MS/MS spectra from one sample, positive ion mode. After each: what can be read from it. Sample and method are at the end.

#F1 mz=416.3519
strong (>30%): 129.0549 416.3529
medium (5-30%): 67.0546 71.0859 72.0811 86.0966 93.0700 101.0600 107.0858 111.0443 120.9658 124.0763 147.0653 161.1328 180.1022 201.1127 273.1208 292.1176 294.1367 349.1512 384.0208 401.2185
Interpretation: Ion formula probably C27H46NO2+. This scan alone may not settle the call. tR 3.6 min.

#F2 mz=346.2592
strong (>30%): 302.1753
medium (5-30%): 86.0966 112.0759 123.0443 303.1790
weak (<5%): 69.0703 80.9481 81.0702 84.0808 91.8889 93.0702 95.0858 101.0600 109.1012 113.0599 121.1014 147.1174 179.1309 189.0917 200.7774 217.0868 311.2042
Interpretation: Composition C18H36NO5+; not identified further. This scan alone may not settle the call. Much of the strong signal is not assigned to this ion. tR 4.0 min.

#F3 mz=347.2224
strong (>30%): 133.1016 [C10H13+] 255.1381 277.2167 [C18H29O2+ (loss of C3H2O2)] 295.2270 311.2007 [C21H27O2+ (loss of 2 H2O)] 329.2118 [C21H29O3+ (loss of H2O)]
medium (5-30%): 67.0547 [C5H7+] 69.0703 [C5H9+] 81.0701 [C6H9+] 85.1013 [C6H13+] 95.0857 [C7H11+] 107.0858 [C8H11+] 109.1014 [C8H13+] 113.0963 [C7H13O+] 121.1014 [C9H13+] 139.1122 [C9H15O+] 173.1178 [C9H17O3+] 185.1177 [C10H17O3+] 189.1127 [C9H17O4+] 191.1070 [C12H15O2+] 211.1332 [C12H19O3+] 213.0913
Interpretation: Composition C21H31O4+; not identified further. (p = 1.00). tR 4.1 min.

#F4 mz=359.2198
strong (>30%): 359.2197 [precursor]
medium (5-30%): 95.0856 [C7H11+] 287.1279 297.1852 325.1806 343.1913
weak (<5%): 67.0546 [C5H7+] 81.0701 [C6H9+] 91.8888 93.0700 [C7H9+] 107.0857 [C8H11+] 109.1015 [C8H13+] 119.0860 [C9H11+] 121.1015 [C9H13+] 122.1048 123.0445 [C7H7O2+] 135.1171 [C10H15+] 147.1173 [C11H15+] 149.1328 [C11H17+] 161.1327 [C12H17+] 191.1077 [C12H15O2+] 269.1173
Interpretation: Ion formula probably C20H32NaO4+. (p = 0.53). tR 4.3 min.

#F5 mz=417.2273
strong (>30%): 147.0808 [C10H11O+] 171.0808 [C12H11O+] 173.0965 [C12H13O+] 225.1276 [C16H17O+] 226.1356 [C16H18O+•] 263.1436 265.1590 [C19H21O+] 399.2174 [C24H31O5+ (loss of H2O)]
medium (5-30%): 81.0702 [C6H9+] 107.0857 [C8H11+] 121.0652 [C8H9O+] 129.0551 [C6H9O3+] 135.0808 [C9H11O+] 159.0807 [C11H11O+] 201.1129 [C10H17O4+] 211.1124 [C15H15O+] 223.1119 [C16H15O+] 266.1624 281.1539 [C19H21O2+] 291.1386 309.1487 311.1646 [C20H23O3+]
Interpretation: Likely Desonide, CC1(C)OC2CC3C4CCC5=CC(=O)C=CC5(C)C4C(O)CC3(C)C2(C(=O)CO)O1 or a close isomer (C24H32O6, [M+H]+). Likely class: Steroids and steroid derivatives. (p = 0.83). tR 4.3 min.
Structure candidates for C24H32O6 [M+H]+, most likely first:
  CCCC1OC2CC3C4CCC5=CC(=O)C=CC5(C)C4C(O)CC3(C)C2(C(=O)O)O1: 0.24
  Desonide, CC1(C)OC2CC3C4CCC5=CC(=O)C=CC5(C)C4C(O)CC3(C)C2(C(=O)CO)O1: 0.23
  CC1(C)OC(C(=O)O)C2(CCC3C4CCC5=CC(=O)C=CC5(C)C4C(O)CC32C)O1: 0.07
  COCC(=O)C12OC(C)OC1CC1C3CCC4=CC(=O)C=CC4(C)C3C(O)CC12C: 0.06
  CCC1OC2CC3C4CCC5=CC(=O)C=CC5(C)C4C(O)CC3(C)C2(C(=O)CO)O1: 0.05
  not listed: 0.35

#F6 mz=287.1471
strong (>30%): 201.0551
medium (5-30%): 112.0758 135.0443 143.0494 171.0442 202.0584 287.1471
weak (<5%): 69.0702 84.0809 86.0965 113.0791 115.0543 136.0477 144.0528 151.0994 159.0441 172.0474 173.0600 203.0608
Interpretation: Composition C17H20NO3+; not identified further. What was isolated is the M+1 isotope of that ion. (p = 0.92). tR 4.6 min.

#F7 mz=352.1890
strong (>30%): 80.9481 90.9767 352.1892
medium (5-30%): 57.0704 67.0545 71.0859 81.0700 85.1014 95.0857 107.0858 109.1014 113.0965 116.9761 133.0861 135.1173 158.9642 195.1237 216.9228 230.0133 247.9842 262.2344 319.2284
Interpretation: Composition C20H27NNaO3+; not identified further. This ion alone may not settle the call. tR 5.3 min.

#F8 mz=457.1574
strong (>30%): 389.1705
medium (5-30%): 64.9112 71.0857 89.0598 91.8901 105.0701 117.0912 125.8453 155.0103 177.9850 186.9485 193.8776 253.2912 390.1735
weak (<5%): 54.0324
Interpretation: Small ions: 117.0912 C6H13O2+, 105.0701 C8H9+, 89.0598 C4H9O2+, 71.0857 C5H11+. Formula: undetermined. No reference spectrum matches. tR 5.5 min.

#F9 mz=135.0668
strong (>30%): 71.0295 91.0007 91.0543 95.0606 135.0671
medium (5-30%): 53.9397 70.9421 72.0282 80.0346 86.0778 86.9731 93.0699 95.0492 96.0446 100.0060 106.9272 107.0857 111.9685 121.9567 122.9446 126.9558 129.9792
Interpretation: Ion formula probably C6H7N4+. This spectrum alone may not be enough to confirm it. Much of the strong signal is not assigned to this ion. tR 8.5 min.

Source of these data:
Organism or sample type: Homo sapiens
Acquired on: Q Exactive
Study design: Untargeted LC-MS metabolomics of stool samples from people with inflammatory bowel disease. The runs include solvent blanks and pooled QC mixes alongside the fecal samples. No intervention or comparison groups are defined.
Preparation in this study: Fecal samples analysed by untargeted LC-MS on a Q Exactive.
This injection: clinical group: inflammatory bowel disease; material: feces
Title: IBD Stool Samples Metabolomics
